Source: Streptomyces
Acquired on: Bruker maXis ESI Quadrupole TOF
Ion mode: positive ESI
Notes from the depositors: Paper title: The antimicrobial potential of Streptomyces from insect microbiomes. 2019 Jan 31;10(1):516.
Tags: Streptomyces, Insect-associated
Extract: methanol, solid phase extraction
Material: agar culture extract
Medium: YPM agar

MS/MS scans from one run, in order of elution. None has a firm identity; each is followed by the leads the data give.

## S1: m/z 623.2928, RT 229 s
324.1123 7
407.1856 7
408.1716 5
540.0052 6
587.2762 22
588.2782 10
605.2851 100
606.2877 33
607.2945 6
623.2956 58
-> Mass differences fit H2O to 605.2851, 2 H2O to 587.2762. Tentative formulas, best first: C32H44N2NaO9+ (score 0.08, explains 93%). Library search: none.

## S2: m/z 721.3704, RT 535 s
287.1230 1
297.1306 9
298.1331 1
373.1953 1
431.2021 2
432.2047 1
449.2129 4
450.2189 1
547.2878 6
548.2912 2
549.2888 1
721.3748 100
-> Formula: undetermined. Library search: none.

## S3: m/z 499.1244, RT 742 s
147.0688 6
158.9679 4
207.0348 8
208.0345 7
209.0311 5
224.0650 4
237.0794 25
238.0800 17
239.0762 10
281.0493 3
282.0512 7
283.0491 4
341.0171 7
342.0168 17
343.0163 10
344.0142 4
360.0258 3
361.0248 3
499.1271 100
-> Likely metal adduct ion. (p = 0.62)

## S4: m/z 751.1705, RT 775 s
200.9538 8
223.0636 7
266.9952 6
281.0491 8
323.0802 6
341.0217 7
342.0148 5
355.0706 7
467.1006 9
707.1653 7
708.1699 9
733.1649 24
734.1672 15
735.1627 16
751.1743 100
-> Mass differences fit H2O to 733.1649, HNCO to 708.1699. Formula: undetermined. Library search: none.

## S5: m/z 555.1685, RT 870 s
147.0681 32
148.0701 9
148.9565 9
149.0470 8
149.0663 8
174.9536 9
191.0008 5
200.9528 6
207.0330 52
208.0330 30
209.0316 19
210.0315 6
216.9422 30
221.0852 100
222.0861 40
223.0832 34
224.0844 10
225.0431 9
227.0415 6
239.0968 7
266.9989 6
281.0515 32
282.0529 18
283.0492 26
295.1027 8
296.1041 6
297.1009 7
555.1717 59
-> Likely siloxane background ion. (p = 0.95)

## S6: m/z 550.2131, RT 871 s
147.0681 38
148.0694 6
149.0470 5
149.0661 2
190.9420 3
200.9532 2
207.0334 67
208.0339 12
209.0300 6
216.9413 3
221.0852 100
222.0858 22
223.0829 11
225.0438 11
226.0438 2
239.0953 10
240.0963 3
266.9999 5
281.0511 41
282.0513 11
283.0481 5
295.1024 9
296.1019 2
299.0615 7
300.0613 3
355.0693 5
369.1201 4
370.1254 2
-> Likely siloxane background ion. (p = 0.95)

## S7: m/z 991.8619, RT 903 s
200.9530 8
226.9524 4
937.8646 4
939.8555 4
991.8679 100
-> Likely siloxane background ion. This scan alone may not settle the call. (p = 0.93)

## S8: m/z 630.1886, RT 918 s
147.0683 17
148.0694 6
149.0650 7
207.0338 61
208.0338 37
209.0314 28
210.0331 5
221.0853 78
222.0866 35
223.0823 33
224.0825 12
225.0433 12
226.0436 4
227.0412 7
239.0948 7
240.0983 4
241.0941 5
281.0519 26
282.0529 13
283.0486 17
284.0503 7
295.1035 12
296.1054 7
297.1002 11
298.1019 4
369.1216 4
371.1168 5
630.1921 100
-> Likely siloxane background ion. (p = 0.95)
